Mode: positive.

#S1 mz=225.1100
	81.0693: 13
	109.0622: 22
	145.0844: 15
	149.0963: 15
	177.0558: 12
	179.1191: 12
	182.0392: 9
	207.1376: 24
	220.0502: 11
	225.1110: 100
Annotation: Ion formula probably C10H18NaO4+. Retention 3.7 min.

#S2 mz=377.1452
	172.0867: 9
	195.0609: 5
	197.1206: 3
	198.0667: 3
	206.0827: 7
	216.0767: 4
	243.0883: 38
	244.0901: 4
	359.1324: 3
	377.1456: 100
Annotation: Likely Riboflavin, Cc1cc2nc3c(=O)[nH]c(=O)nc-3n(CC(O)C(O)C(O)CO)c2cc1C (C17H20N4O6, [M+H]+). Likely class: Pteridines and derivatives. Estimated probability 0.75. Retention 3.7 min.
Peak formulas, by exact mass: m/z 172.0867 C10H10N3+; m/z 195.0609 C5H11N2O6+; m/z 198.0667 C11H8N3O+; m/z 206.0827 C11H12NO3+; m/z 216.0767 C11H10N3O2+; m/z 377.1456 precursor
Possible structures for C17H20N4O6 [M+H]+ (probability): Riboflavin, Cc1cc2nc3c(=O)[nH]c(=O)nc-3n(CC(O)C(O)C(O)CO)c2cc1C (0.75); Cc1cc2nc(-c3nnco3)c(=O)n(CC(O)C(O)C(O)CO)c2cc1C (0.07); Cc1cc2nc3[nH]c(=O)n(CC(O)C(O)C(O)CO)c(=O)c3nc2cc1C (0.04); Cc1cccc2c1nc1c(=O)n(C)c(=O)nc-1n2CC(O)C(O)C(O)CO (0.04); none of these (0.10)

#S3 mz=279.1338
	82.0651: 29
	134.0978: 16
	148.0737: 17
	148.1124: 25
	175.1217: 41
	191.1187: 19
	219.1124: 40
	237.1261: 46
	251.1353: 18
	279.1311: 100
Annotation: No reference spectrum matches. No formula scored well. Losses from the precursor: C2H4O2 to 219.1124. Small ions: 148.1124 C10H14N+, 134.0978 C9H12N+, 82.0651 C5H8N+. Retention 3.7 min.

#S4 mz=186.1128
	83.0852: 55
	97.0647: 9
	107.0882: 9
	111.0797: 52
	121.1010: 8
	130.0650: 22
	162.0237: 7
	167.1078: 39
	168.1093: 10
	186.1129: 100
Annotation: Ion formula probably C9H16NO3+. Estimated probability 0.84. Retention 3.8 min.
Peak formulas, by exact mass: m/z 83.0852 C6H11+; m/z 97.0647 C6H9O+ loss of C3H7NO2; m/z 111.0797 C7H11O+ loss of C2H5NO2; m/z 186.1129 precursor

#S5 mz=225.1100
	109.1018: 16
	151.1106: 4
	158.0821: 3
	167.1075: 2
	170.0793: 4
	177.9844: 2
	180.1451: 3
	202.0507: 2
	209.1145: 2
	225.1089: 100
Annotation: Ion formula probably C10H18NaO4+. Estimated probability 0.87. Retention 3.8 min.
Peak formulas, by exact mass: m/z 109.1018 C8H13+; m/z 151.1106 C8H16NaO+ loss of C2H2O3; m/z 167.1075 C10H15O2+ loss of H3NaO2; m/z 225.1089 precursor

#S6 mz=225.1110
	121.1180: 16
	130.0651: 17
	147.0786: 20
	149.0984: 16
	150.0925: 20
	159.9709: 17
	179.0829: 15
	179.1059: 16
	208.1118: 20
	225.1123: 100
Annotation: Ion formula probably C10H18NaO4+. A better scan would help confirm this. Retention 3.9 min.

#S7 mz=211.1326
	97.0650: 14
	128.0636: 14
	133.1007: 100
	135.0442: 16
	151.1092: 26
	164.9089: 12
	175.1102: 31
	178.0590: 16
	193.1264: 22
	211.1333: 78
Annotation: C12H19O3+; most likely C12H18O3 as [M+H]+. No structure assigned. Retention 3.9 min.

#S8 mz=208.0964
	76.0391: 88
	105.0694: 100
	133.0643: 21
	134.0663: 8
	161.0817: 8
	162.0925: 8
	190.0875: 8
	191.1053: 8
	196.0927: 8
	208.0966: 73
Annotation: Ion formula probably C9H15NNaO3+. A better scan would help confirm this. Estimated probability 0.69. Retention 4.0 min.
Peak formulas, by exact mass: m/z 76.0391 C2H6NO2+; m/z 105.0694 C8H9+; m/z 133.0643 C9H9O+ loss of H6NNaO2; m/z 208.0966 precursor

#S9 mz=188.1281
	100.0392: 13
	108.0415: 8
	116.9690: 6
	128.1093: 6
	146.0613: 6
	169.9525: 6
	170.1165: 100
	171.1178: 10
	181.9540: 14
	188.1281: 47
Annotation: C9H18NO3+; most likely C9H17NO3 as [M+H]+. No structure assigned. Retention 4.0 min.

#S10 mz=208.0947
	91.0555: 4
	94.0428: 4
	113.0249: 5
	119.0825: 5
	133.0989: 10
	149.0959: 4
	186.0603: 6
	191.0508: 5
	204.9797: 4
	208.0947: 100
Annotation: C9H15NNaO3+; most likely C9H15NO3 as [M+Na]+. No structure assigned. Retention 4.1 min.

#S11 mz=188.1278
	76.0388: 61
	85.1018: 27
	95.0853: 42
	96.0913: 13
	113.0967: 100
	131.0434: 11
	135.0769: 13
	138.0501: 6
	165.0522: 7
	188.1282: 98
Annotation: C9H18NO3+; most likely C9H17NO3 as [M+H]+. No structure assigned. Likely class: Fatty Acyls. A better scan would help confirm this. Estimated probability 0.88. Retention 4.2 min.
Peak formulas, by exact mass: m/z 76.0388 C2H6NO2+; m/z 85.1018 C6H13+; m/z 95.0853 C7H11+ loss of C2H7NO3; m/z 113.0967 C7H13O+ loss of C2H5NO2; m/z 188.1282 precursor
Possible structures for C9H17NO3 [M+H]+ (probability): 9-amino-9-oxononanoic acid, NC(=O)CCCCCCCC(=O)O (0.25); 3-(2-amino-2-oxoethyl)-5-methylhexanoic acid, CC(C)CC(CC(N)=O)CC(=O)O (0.04); none of these (0.71)

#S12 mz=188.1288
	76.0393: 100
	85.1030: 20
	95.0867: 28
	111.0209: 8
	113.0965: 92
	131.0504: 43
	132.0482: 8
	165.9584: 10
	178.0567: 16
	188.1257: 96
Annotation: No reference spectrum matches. No formula scored well. Losses from the precursor: C2H5NO2 to 113.0965. Small ions: 95.0867 C7H11+, 76.0393 C2H6NO2+. Retention 4.2 min.

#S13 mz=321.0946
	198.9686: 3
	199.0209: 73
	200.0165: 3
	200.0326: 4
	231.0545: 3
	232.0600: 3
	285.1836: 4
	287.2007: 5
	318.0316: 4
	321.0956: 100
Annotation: Ion formula probably C14H18NaO7+. Likely class: Organooxygen compounds. Estimated probability 0.58. Retention 4.3 min.
Peak formulas, by exact mass: m/z 199.0209 C6H8NaO6+; m/z 321.0956 precursor
Possible structures for C14H18O7 [M+Na]+ (probability): 2-Phenylethanol glucuronide, O=C(O)C1OC(OCCc2ccccc2)C(O)C(O)C1O (0.18); 4-ethylphenol glucuronide, CCc1ccc(OC2OC(C(=O)O)C(O)C(O)C2O)cc1 (0.04); Cc1ccc(OC2OC(C(=O)O)C(O)C(O)C2O)cc1C (0.04); none of these (0.74)

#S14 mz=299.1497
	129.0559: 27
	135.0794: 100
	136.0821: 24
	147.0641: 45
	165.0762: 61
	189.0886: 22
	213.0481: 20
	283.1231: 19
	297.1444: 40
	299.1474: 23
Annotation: The ion is C15H23O6+. A better scan would help confirm this. Much of the strong signal is not assigned to this ion. Retention 4.3 min.

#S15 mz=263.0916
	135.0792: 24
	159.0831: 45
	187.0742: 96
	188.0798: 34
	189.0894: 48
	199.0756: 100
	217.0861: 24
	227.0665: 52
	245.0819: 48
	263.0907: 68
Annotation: The ion is C14H15O5+. A better scan would help confirm this. Retention 4.3 min.

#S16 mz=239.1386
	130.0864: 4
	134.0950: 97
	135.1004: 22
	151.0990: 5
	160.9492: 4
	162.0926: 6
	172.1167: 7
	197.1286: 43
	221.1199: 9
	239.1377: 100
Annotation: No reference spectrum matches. Ranked ion formulas (unconfirmed): C12H19N2O3+, score 0.28. Losses from the precursor: C2H2O to 197.1286. Retention 4.3 min.

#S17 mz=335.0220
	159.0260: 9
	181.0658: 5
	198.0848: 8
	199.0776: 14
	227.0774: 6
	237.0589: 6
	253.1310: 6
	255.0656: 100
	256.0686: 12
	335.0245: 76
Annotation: Ion formula probably C15H11O7S+. Estimated probability 0.51. Retention 4.3 min.
Peak formulas, by exact mass: m/z 159.0260 C10H7S+; m/z 181.0658 C13H9O+; m/z 255.0656 C15H11O4+ loss of SO3; m/z 335.0245 precursor

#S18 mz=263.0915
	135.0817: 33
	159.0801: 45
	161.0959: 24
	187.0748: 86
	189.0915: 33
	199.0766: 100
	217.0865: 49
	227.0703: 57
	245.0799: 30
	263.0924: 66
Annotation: The ion is C14H15O5+. A better scan would help confirm this. Estimated probability 0.96. Retention 4.3 min.
Peak formulas, by exact mass: m/z 135.0817 C9H11O+; m/z 159.0801 C11H11O+; m/z 161.0959 C11H13O+; m/z 187.0748 C12H11O2+ loss of C2H4O3; m/z 189.0915 C12H13O2+ loss of C2H2O3; m/z 199.0766 C13H11O2+ loss of CH2O2 + H2O; m/z 217.0865 C13H13O3+ loss of CH2O2; m/z 227.0703 C14H11O3+ loss of 2 H2O; m/z 245.0799 C14H13O4+ loss of H2O; m/z 263.0924 precursor

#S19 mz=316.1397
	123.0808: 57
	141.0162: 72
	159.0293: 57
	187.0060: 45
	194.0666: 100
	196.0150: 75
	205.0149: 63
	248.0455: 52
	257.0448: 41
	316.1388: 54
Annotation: Ion formula probably C14H22NO7+. Much of the strong signal is not assigned to this ion. Retention 4.3 min.

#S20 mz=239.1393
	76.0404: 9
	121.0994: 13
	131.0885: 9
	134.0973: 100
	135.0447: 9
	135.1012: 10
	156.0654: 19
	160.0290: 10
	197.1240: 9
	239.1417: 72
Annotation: Ion formula probably C12H19N2O3+. Estimated probability 0.55. Retention 4.3 min.
Peak formulas, by exact mass: m/z 76.0404 C2H6NO2+; m/z 134.0973 C9H12N+; m/z 135.0447 C8H7O2+; m/z 156.0654 C7H10NO3+ loss of C5H9N; m/z 239.1417 precursor

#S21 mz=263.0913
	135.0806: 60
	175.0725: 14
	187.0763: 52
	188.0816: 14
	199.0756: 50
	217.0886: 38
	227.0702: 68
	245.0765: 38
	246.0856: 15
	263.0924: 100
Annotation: The ion is C14H15O5+. Retention 4.3 min.

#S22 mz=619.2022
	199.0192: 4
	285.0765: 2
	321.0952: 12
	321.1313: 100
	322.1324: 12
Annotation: The ion is C28H36NaO14+. A better scan would help confirm this. Estimated probability 0.97. Retention 4.3 min.
Peak formulas, by exact mass: m/z 321.1313 C15H22NaO6+
Possible structures for C14H18O7 [2M+Na]+ (probability): 4-ethylphenol glucuronide, CCc1ccc(OC2OC(C(=O)O)C(O)C(O)C2O)cc1 (0.07); 6-(3-ethylphenoxy)-3,4,5-trihydroxyoxane-2-carboxylic acid, CCc1cccc(OC2OC(C(=O)O)C(O)C(O)C2O)c1 (0.06); Cc1cccc(C)c1OC1OC(C(=O)O)C(O)C(O)C1O (0.04); Cc1cc(C)cc(OC2OC(C(=O)O)C(O)C(O)C2O)c1 (0.03); none of these (0.80)

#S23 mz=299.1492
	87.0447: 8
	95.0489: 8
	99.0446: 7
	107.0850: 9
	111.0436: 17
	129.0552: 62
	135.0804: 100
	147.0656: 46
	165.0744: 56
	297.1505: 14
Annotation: C15H23O6+; most likely C15H22O6 as [M+H]+. No structure assigned. Estimated probability 0.88. Retention 4.4 min.
Peak formulas, by exact mass: m/z 87.0447 C4H7O2+; m/z 95.0489 C6H7O+; m/z 99.0446 C5H7O2+; m/z 107.0850 C8H11+; m/z 111.0436 C6H7O2+; m/z 129.0552 C6H9O3+; m/z 135.0804 C9H11O+; m/z 147.0656 C6H11O4+

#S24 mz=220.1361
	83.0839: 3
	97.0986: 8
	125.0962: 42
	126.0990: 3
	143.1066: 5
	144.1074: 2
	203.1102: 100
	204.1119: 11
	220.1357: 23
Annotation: Ion formula probably C10H22NO2S+. Another ion of the same compound would help confirm this. Estimated probability 0.71. Retention 4.4 min.
Peak formulas, by exact mass: m/z 125.0962 C8H13O+ loss of C2H9NOS; m/z 143.1066 C8H15O2+ loss of C2H7NS; m/z 203.1102 C10H19O2S+ loss of NH3; m/z 220.1357 precursor

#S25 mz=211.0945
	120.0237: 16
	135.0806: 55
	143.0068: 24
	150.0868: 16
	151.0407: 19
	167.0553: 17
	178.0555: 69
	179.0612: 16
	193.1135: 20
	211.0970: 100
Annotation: Ion formula probably C9H16NaO4+. Another ion of the same compound would help confirm this. Retention 4.4 min.

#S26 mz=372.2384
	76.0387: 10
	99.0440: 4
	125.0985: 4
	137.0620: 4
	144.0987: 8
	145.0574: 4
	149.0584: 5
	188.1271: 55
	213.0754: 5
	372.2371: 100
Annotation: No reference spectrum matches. No formula scored well. Small ions: 76.0387 C2H6NO2+. Retention 4.4 min.

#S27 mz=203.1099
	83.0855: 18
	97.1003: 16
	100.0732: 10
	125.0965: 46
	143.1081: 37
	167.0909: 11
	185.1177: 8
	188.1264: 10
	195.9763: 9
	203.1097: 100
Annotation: Ion formula probably C10H19O2S+. A better scan would help confirm this. Estimated probability 0.83. Retention 4.4 min.
Peak formulas, by exact mass: m/z 83.0855 C6H11+; m/z 97.1003 C7H13+; m/z 125.0965 C8H13O+ loss of C2H6OS; m/z 143.1081 C8H15O2+ loss of C2H4S; m/z 203.1097 precursor

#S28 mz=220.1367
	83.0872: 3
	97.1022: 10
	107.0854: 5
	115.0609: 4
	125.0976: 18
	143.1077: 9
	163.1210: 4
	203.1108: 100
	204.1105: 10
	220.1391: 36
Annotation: Ion formula probably C10H22NO2S+. Another ion of the same compound would help confirm this. Estimated probability 0.75. Retention 4.4 min.
Peak formulas, by exact mass: m/z 97.1022 C7H13+; m/z 107.0854 C8H11+; m/z 125.0976 C8H13O+ loss of C2H9NOS; m/z 143.1077 C8H15O2+ loss of C2H7NS; m/z 203.1108 C10H19O2S+ loss of NH3; m/z 220.1391 precursor

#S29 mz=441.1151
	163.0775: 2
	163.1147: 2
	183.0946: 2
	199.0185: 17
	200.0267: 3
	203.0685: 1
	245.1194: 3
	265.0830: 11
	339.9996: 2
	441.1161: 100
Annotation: Ion formula probably C21H22NaO9+. Estimated probability 0.61. Retention 4.4 min.
Peak formulas, by exact mass: m/z 203.0685 C10H12NaO3+; m/z 245.1194 C15H17O3+; m/z 265.0830 C15H14NaO3+

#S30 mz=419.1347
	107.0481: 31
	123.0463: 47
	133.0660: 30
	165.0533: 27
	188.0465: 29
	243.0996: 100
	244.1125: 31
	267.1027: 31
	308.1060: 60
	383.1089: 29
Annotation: C21H23O9+; most likely C21H22O9 as [M+H]+. No structure assigned. Retention 4.4 min.

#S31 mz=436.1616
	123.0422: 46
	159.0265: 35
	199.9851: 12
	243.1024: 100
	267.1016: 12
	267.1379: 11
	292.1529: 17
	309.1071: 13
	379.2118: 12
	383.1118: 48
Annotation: C21H26NO9+; most likely C21H22O9 as [M+NH4]+. No structure assigned. Estimated probability 0.71. Retention 4.5 min.
Peak formulas, by exact mass: m/z 243.1024 C15H15O3+; m/z 267.1016 C17H15O3+; m/z 267.1379 C18H19O2+; m/z 383.1118 C21H19O7+ loss of 2 H2O + NH3

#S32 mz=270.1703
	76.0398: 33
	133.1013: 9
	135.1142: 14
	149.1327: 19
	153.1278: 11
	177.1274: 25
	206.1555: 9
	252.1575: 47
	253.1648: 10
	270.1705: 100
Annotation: C14H24NO4+; most likely C14H23NO4 as [M+H]+. No structure assigned. Likely class: Carboxylic acids and derivatives. Estimated probability 0.86. Retention 4.5 min.
Peak formulas, by exact mass: m/z 76.0398 C2H6NO2+; m/z 133.1013 C10H13+; m/z 149.1327 C11H17+; m/z 153.1278 C10H17O+; m/z 177.1274 C12H17O+ loss of C2H7NO3; m/z 206.1555 C13H20NO+ loss of CH2O2 + H2O; m/z 270.1705 precursor

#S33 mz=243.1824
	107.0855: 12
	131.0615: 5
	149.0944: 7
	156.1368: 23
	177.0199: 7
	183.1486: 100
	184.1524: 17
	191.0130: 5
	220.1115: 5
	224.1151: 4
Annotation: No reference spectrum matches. Ranked ion formulas (unconfirmed): C11H23N4O2+, score 0.08. Small ions: 107.0855 C8H11+. Retention 4.6 min.

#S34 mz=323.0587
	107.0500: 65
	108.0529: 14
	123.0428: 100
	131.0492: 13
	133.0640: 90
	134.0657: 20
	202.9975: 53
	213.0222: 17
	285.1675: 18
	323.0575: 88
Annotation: Ion formula probably C15H15O6S+. Estimated probability 0.63. Retention 4.6 min.
Peak formulas, by exact mass: m/z 107.0500 C7H7O+; m/z 131.0492 C9H7O+; m/z 133.0640 C9H9O+; m/z 213.0222 C9H9O4S+; m/z 323.0575 precursor
Possible structures for C15H14O6S [M+H]+ (probability): O=S(=O)(O)Oc1ccc(C2COc3cc(O)ccc3C2)cc1 (0.14); none of these (0.86)

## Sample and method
Organism: Mus musculus
Mass spectrometer: Bruker impact HD (Q-TOF)
Time: embryonic day 17.5
Material: urine
Title: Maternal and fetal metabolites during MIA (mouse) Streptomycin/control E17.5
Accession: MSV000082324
